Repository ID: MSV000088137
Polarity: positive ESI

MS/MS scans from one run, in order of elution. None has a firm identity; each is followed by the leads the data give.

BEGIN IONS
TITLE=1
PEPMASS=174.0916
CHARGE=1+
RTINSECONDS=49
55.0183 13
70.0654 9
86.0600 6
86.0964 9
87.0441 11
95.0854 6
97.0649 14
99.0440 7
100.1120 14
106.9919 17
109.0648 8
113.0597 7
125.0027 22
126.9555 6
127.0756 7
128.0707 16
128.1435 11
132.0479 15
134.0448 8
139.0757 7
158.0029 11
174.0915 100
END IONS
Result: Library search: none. No confident formula. Small ions: 100.1120 C6H14N+, 95.0854 C7H11+, 55.0183 C3H3O+.

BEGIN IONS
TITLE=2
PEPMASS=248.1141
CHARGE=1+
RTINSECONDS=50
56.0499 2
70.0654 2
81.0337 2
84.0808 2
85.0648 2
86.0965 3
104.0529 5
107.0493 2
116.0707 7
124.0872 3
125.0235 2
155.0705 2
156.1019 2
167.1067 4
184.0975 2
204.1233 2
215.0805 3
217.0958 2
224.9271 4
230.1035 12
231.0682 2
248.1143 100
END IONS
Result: Ion C11H14N5O2+, likely [M+H]+ of C11H13N5O2; structure open. This scan alone may not settle the call. Estimated probability 0.80.
Peak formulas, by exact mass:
- 56.0499: C3H6N+
- 70.0654: C4H8N+
- 81.0337: C5H5O+
- 84.0808: C5H10N+
- 85.0648: C5H9O+
- 107.0493: C7H7O+
- 116.0707: C5H10NO2+
- 124.0872: C6H10N3+
- 215.0805: C10H9N5O+•
- 217.0958: C10H11N5O+•
- 230.1035: C11H12N5O+ loss of H2O
- 248.1143: precursor

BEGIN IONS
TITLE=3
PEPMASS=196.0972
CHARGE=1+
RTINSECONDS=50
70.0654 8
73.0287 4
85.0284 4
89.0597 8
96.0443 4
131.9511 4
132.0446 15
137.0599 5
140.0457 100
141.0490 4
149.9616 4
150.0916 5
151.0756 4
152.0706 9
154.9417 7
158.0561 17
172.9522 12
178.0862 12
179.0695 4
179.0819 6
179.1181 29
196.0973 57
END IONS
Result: Ion C10H14NO3+, likely [M+H]+ of C10H13NO3; structure open.

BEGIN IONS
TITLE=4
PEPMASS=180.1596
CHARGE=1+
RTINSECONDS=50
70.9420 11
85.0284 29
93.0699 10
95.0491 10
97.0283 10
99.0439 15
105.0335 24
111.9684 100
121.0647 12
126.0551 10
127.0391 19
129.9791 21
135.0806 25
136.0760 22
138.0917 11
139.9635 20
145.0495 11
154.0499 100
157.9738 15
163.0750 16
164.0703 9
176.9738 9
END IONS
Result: Reads as inorganic or metal-containing ion. This scan alone may not settle the call. Estimated probability 0.78.

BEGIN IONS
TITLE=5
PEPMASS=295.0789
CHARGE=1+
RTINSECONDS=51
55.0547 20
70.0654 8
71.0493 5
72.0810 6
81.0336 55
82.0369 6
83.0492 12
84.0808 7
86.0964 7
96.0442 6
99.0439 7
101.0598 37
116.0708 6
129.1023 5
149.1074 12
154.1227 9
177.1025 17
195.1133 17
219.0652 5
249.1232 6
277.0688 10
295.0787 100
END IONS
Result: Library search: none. Formula candidates: C10H19N2O4S2+ 0.17. Losses from the precursor: H2O to 277.0688. Small ions: 129.1023 C6H13N2O+, 116.0708 C5H10NO2+, 101.0598 C5H9O2+, 86.0964 C5H12N+, 84.0808 C5H10N+, 83.0492 C5H7O+, 81.0336 C5H5O+, 72.0810 C4H10N+, 71.0493 C4H7O+, 70.0654 C4H8N+, 55.0547 C4H7+.

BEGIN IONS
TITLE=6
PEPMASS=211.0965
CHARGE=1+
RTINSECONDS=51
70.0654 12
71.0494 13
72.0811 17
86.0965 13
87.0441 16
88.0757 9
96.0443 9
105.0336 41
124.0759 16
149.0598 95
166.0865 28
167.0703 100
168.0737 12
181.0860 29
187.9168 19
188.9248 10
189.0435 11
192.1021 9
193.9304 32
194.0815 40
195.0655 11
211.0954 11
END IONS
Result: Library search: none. No confident formula. Losses from the precursor: CH2O to 181.0860. Small ions: 88.0757 C4H10NO+, 87.0441 C4H7O2+, 72.0811 C4H10N+, 71.0494 C4H7O+, 70.0654 C4H8N+.

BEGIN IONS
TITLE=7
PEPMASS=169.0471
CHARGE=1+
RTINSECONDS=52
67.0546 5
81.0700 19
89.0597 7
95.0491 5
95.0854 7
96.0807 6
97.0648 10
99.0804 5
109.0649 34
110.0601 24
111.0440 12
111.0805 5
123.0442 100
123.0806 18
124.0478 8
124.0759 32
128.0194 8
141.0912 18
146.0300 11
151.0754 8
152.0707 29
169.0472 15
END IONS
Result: Ion C6H10NaO4+, likely [M+Na]+ of C6H10O4; structure open. Some main peaks are unassigned, so the spectrum may be mixed.

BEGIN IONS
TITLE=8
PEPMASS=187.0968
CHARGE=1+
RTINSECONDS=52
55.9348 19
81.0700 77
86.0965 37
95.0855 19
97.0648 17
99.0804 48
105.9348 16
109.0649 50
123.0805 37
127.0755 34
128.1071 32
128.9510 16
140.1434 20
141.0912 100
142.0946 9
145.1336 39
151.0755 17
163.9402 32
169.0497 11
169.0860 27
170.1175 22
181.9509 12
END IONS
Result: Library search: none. No confident formula. Losses from the precursor: H2O to 169.0860, CH2O2 to 141.0912, C2H4O2 to 127.0755, CH2O2 + H2O to 123.0805. Small ions: 141.0912 C8H13O2+, 127.0755 C7H11O2+, 123.0805 C8H11O+, 109.0649 C7H9O+, 99.0804 C6H11O+, 97.0648 C6H9O+, 95.0855 C7H11+, 81.0700 C6H9+.

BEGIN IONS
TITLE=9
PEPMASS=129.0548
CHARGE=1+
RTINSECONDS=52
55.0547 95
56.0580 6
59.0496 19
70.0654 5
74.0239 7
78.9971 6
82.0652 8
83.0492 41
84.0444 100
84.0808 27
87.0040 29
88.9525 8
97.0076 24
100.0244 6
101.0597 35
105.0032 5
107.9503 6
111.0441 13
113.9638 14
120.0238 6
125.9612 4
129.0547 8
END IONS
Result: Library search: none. No confident formula. Losses from the precursor: H2O to 111.0441, CO to 101.0597, CH2O2 to 83.0492, C2H2O3 to 55.0547. Small ions: 111.0441 C6H7O2+, 101.0597 C5H9O2+, 84.0444 C4H6NO+, 83.0492 C5H7O+, 74.0239 C2H4NO2+, 59.0496 C3H7O+, 55.0547 C4H7+. Often a marker: 84.0444 (glutamate or glutamine fragment); isomers are possible.

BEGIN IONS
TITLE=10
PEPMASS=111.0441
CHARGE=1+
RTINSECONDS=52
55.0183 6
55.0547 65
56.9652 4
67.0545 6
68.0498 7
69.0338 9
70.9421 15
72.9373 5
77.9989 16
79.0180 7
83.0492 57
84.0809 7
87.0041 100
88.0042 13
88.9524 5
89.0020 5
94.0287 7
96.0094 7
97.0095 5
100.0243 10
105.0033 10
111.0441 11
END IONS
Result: Ion C6H7O2+, likely [M+H]+ of C6H6O2; structure open.

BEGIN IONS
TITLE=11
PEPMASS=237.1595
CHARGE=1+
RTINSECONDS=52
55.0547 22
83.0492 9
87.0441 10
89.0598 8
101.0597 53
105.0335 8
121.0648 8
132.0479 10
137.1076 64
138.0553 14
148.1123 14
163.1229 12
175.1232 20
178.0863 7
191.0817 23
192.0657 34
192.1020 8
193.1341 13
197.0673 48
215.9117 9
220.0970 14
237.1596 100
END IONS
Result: Tentative composition C13H21N2O2+. Estimated probability 0.75.
Peak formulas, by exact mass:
- 55.0547: C4H7+
- 83.0492: C5H7O+
- 87.0441: C4H7O2+
- 101.0597: C5H9O2+
- 105.0335: C7H5O+
- 121.0648: C8H9O+
- 137.1076: C8H13N2+
- 138.0553: C7H8NO2+ loss of C6H13N
- 148.1123: C10H14N+ loss of C3H7NO2
- 163.1229: C10H15N2+ loss of C3H6O2
- 175.1232: C11H15N2+ loss of C2H6O2
- 178.0863: C10H12NO2+ loss of C3H9N
- 192.1020: C11H14NO2+ loss of C2H7N
- 193.1341: C11H17N2O+ loss of C2H4O
- 237.1596: precursor

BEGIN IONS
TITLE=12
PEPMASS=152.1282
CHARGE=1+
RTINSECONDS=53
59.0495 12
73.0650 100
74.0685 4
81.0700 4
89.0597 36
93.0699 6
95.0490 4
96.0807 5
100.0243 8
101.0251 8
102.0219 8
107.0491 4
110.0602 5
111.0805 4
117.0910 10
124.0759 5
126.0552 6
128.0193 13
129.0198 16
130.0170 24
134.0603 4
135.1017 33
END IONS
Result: [M+NH4]+ of C6H14O3; best candidate, uncertain: 2-(2-Ethoxyethoxy)ethanol, CCOCCOCCO. Estimated probability 0.70.
Peak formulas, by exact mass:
- 59.0495: C3H7O+ loss of C3H11NO2
- 73.0650: C4H9O+ loss of C2H9NO2
- 89.0597: C4H9O2+ loss of C2H9NO
- 117.0910: C6H13O2+ loss of H2O + NH3
- 135.1017: C6H15O3+ loss of NH3
Structure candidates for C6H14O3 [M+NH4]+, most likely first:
- 0.70 2-(2-Ethoxyethoxy)ethanol, CCOCCOCCO
- 0.30 none of these

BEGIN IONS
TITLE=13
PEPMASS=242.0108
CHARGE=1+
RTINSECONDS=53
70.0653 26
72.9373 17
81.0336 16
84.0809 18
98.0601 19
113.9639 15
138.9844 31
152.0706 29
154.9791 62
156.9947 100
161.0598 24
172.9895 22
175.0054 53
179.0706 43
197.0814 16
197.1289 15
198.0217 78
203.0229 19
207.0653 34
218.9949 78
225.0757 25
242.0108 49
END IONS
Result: Probably not a sample metabolite as such: iron adduct ion, FeC8H12NO4+. This scan alone may not settle the call. Estimated probability 0.76.

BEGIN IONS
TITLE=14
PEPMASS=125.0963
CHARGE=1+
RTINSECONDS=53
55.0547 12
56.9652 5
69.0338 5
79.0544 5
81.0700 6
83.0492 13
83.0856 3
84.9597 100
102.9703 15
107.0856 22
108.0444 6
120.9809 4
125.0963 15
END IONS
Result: Ion C8H13O+, likely [M+H]+ of C8H12O; structure open. Some main peaks are unassigned, so the spectrum may be mixed.

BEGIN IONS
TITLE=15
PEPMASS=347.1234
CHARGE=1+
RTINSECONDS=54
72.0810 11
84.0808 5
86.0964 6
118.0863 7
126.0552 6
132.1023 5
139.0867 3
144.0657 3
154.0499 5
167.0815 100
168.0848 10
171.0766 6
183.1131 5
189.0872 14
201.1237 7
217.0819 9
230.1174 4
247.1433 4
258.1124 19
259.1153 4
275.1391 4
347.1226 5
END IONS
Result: Ion C17H19N2O6+, likely [M+H]+ of C17H18N2O6; structure open. Estimated probability 0.74.
Peak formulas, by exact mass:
- 72.0810: C4H10N+
- 84.0808: C5H10N+
- 86.0964: C5H12N+
- 118.0863: C5H12NO2+
- 126.0552: C6H8NO2+
- 154.0499: C7H8NO3+
- 167.0815: C8H11N2O2+
- 171.0766: C7H11N2O3+
- 183.1131: C9H15N2O2+
- 189.0872: C7H13N2O4+
- 217.0819: C8H13N2O5+
- 258.1124: C15H16NO3+ loss of C2H3NO3
- 275.1391: C15H19N2O3+ loss of C2O3
- 347.1226: precursor

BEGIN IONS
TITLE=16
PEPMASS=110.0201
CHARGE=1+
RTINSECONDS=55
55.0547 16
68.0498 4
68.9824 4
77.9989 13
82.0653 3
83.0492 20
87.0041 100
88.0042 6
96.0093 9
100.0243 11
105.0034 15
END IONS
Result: Probably not a sample metabolite as such: magnesium adduct ion, MgC2H4N3O+. This scan alone may not settle the call. Estimated probability 0.89.

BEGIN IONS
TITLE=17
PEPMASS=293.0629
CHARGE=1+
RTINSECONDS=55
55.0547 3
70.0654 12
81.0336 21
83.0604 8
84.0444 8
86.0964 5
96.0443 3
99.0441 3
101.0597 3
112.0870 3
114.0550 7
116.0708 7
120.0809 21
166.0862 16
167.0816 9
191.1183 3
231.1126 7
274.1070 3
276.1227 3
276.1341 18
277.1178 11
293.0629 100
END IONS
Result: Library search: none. No confident formula. Small ions: 116.0708 C5H10NO2+, 114.0550 C5H8NO2+, 112.0870 C5H10N3+, 101.0597 C5H9O2+, 99.0441 C5H7O2+, 96.0443 C5H6NO+, 86.0964 C5H12N+, 84.0444 C4H6NO+, 83.0604 C4H7N2+, 81.0336 C5H5O+, 70.0654 C4H8N+, 55.0547 C4H7+. Often a marker: 86.0964 (leucine or isoleucine immonium), 84.0444 (glutamate or glutamine fragment), 70.0654 (proline immonium); isomers are possible.

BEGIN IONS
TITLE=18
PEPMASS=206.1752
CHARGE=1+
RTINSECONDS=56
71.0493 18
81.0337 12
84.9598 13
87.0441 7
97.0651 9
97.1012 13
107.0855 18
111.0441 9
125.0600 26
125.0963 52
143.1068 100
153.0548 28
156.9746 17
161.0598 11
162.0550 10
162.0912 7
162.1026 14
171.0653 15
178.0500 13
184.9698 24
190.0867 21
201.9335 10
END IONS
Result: Ion C10H24NO3+, likely [M+NH4]+ of C10H20O3; structure open. Estimated probability 0.81.
Peak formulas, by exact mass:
- 71.0493: C4H7O+
- 81.0337: C5H5O+
- 87.0441: C4H7O2+
- 97.0651: C6H9O+
- 97.1012: C7H13+
- 107.0855: C8H11+ loss of C2H13NO3
- 125.0963: C8H13O+ loss of C2H11NO2
- 143.1068: C8H15O2+ loss of C2H9NO

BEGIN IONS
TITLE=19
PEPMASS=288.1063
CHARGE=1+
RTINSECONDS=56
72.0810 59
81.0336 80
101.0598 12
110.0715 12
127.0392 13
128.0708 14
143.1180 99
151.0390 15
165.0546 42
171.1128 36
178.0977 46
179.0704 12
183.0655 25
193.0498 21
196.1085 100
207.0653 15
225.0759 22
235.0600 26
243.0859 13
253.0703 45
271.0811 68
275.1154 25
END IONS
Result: Tentative composition C12H18NO7+. Estimated probability 0.74.
Peak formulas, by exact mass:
- 81.0336: C5H5O+
- 101.0598: C5H9O2+
- 127.0392: C6H7O3+
- 151.0390: C8H7O3+
- 165.0546: C9H9O3+
- 179.0704: C10H11O3+
- 183.0655: C9H11O4+
- 193.0498: C10H9O4+ loss of C2H9NO3
- 207.0653: C11H11O4+ loss of CH7NO3
- 225.0759: C11H13O5+ loss of CH5NO2
- 235.0600: C12H11O5+ loss of 2 H2O + NH3
- 243.0859: C11H15O6+ loss of CH3NO
- 253.0703: C12H13O6+ loss of H2O + NH3
- 271.0811: C12H15O7+ loss of NH3

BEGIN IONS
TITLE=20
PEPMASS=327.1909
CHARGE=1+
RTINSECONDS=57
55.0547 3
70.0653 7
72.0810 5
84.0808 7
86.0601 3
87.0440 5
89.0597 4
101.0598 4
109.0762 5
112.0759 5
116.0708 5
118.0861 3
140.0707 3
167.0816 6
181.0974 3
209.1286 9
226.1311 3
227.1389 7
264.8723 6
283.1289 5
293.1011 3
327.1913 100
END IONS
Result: Tentative composition C16H27N2O5+. Estimated probability 0.59.
Peak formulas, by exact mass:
- 55.0547: C4H7+
- 70.0653: C4H8N+
- 72.0810: C4H10N+
- 84.0808: C5H10N+
- 86.0601: C4H8NO+
- 87.0440: C4H7O2+
- 89.0597: C4H9O2+
- 101.0598: C5H9O2+
- 109.0762: C6H9N2+
- 112.0759: C6H10NO+
- 116.0708: C5H10NO2+
- 118.0861: C5H12NO2+
- 140.0707: C7H10NO2+
- 167.0816: C8H11N2O2+
- 181.0974: C9H13N2O2+
- 209.1286: C11H17N2O2+
- 226.1311: C11H18N2O3+•
- 227.1389: C11H19N2O3+
- 283.1289: C13H19N2O5+ loss of C3H8
- 327.1913: precursor
Structure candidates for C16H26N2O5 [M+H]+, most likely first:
- 0.21 CC(C)(C)OC(=O)N1CCC(C(=O)N2CCCC2C(=O)O)CC1
- 0.10 CC(C)(C)OC(=O)N1CCCC(C(=O)N2CCCC2C(=O)O)C1
- 0.08 CC(C)(C)OC(=O)N1CCCC1C(=O)N1CCC(C(=O)O)CC1
- 0.04 CC(C)(C)OC(=O)N1CCCC1C(=O)OC1CCN(C=O)CC1
- 0.57 none of these

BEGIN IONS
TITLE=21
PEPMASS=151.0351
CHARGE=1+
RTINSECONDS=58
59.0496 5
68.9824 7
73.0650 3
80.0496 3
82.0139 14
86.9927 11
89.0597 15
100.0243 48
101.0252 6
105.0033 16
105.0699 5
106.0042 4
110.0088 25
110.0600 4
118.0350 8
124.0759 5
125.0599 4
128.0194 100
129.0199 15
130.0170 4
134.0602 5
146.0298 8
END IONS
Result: Probably not a sample metabolite as such: magnesium adduct ion, MgC5H7N2O2+. Estimated probability 0.79.

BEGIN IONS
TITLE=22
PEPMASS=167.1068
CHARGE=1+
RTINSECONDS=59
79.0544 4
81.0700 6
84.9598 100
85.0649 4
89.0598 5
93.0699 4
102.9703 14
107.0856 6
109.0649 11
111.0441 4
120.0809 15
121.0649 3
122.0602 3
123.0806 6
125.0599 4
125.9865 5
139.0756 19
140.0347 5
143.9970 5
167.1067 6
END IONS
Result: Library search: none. No confident formula. Losses from the precursor: C2H4 to 139.0756. Small ions: 123.0806 C8H11O+, 120.0809 C8H10N+, 109.0649 C7H9O+, 107.0856 C8H11+, 89.0598 C4H9O2+, 81.0700 C6H9+.
